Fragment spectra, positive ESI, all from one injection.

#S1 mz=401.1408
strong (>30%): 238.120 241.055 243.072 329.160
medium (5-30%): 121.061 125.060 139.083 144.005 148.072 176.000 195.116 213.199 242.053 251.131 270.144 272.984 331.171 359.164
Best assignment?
Tentative composition C17H22N4NaO6+. This ion alone may not settle the call. Confidence 0.79. It comes off at 2.2 min.
Peak assignments: 251.131 C15H15N4+; 125.060 C7H9O2+

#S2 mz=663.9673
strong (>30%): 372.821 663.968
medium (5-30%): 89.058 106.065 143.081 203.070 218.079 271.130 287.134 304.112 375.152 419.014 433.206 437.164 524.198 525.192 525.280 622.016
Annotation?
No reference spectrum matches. No formula scored well. Low-mass fragments fit 106.065 C7H8N+, 89.058 C4H9O2+. Often a marker: 89.058 (polyethylene glycol unit); isomers are possible. It comes off at 3.9 min.

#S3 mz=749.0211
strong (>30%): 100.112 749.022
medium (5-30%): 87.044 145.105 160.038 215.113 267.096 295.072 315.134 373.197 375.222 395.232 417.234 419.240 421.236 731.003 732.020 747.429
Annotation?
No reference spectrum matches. No formula scored well. Low-mass fragments fit 100.112 C6H14N+, 87.044 C4H7O2+. It comes off at 4.1 min.

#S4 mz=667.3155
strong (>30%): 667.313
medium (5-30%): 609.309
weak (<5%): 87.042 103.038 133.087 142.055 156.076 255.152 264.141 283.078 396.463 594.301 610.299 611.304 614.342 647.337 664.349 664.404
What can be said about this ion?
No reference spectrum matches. No formula scored well. Low-mass fragments fit 103.038 C4H7O3+, 87.042 C4H7O2+. It comes off at 3.1 min.

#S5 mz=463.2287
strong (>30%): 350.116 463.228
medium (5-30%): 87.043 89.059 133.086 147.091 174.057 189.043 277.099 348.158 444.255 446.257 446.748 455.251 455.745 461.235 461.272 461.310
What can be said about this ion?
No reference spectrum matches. No formula scored well. Low-mass fragments fit 89.059 C4H9O2+, 87.043 C4H7O2+. Often a marker: 89.059 (polyethylene glycol unit); isomers are possible. It comes off at 3.1 min.

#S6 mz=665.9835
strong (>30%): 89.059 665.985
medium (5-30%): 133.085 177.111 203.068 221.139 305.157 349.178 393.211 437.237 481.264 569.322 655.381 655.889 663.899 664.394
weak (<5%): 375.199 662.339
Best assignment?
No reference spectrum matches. No formula scored well. Low-mass fragments fit 89.059 C4H9O2+. Often a marker: 89.059 (polyethylene glycol unit); isomers are possible. It comes off at 3.6 min.

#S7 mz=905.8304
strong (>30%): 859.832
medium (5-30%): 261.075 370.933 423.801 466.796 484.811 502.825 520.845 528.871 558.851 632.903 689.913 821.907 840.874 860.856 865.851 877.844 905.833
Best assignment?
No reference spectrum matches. No formula scored well. Mass differences fit CO to 877.844, CH2O2 to 859.832. It comes off at 1.5 min.

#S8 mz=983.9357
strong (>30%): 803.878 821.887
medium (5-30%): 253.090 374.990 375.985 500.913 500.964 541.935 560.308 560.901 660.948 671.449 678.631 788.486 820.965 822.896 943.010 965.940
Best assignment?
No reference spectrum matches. No formula scored well. Mass differences fit C6H10O5 to 821.887, C6H12O6 to 803.878. It comes off at 1.7 min.

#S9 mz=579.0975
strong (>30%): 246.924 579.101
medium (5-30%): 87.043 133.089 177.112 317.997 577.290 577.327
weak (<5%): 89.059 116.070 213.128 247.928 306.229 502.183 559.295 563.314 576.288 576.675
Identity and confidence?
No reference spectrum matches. No formula scored well. Low-mass fragments fit 116.070 C5H10NO2+, 89.059 C4H9O2+, 87.043 C4H7O2+. It comes off at 4.0 min.

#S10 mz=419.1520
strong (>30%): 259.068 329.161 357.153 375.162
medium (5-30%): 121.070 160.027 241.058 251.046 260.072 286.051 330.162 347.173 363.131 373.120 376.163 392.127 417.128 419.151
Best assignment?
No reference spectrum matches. No formula scored well. Mass differences fit CO2 to 375.162. It comes off at 2.2 min.

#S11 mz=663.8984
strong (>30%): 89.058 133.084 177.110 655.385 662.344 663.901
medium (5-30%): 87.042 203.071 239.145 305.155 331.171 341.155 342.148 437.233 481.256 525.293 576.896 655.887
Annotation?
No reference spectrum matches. No formula scored well. Low-mass fragments fit 89.058 C4H9O2+. Often a marker: 89.058 (polyethylene glycol unit); isomers are possible. It comes off at 3.6 min.

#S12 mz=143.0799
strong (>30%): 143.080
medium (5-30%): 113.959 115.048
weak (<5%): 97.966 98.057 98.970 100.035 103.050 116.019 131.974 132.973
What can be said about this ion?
Ion formula C6H11N2O2+; adduct and structure open. A better scan would help confirm this. It comes off at 0.5 min.

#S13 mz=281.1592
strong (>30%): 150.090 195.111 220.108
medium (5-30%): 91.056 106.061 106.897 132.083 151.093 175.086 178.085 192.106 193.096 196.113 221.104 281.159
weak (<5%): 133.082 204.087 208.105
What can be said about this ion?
Likely formula C13H20N4O3 ([M+H]+, ion C13H21N4O3+). Likely class: Carboxylic acids and derivatives. Confidence 0.83. It comes off at 1.4 min.
Peak assignments: 281.159 C13H21N4O3+ (precursor); 220.108 C11H14N3O2+ (loss of C2H7NO); 195.111 C10H15N2O2+ (loss of C3H6N2O); 193.096 C10H13N2O2+ (loss of C3H8N2O); 178.085 C10H12NO2+; 175.086 C10H11N2O+; 150.090 C9H12NO+; 91.056 C7H7+

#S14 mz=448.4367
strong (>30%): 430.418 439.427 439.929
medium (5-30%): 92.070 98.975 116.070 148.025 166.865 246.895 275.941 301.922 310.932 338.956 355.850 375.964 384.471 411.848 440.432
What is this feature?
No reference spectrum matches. No formula scored well. Low-mass fragments fit 116.070 C5H10NO2+, 92.070 C3H10NO2+. It comes off at 1.2 min.

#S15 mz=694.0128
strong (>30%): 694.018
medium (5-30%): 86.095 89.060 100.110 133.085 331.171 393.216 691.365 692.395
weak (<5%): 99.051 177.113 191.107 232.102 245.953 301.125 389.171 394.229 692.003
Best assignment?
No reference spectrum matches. No formula scored well. Low-mass fragments fit 100.110 C6H14N+, 89.060 C4H9O2+, 86.095 C5H12N+. Often a marker: 89.060 (polyethylene glycol unit), 86.095 (leucine or isoleucine immonium); isomers are possible. It comes off at 3.8 min.

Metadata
Organism or sample type: Homo sapiens
Acquired on: maXis
Preparation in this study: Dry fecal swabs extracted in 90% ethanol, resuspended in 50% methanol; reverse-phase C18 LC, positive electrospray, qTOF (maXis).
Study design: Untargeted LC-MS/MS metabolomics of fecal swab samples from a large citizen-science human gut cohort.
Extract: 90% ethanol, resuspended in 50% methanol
Material: feces
Clinical group: unhealthy (not otherwise specified)
Title: AmericanGut3K dataset
Keywords: Fecal
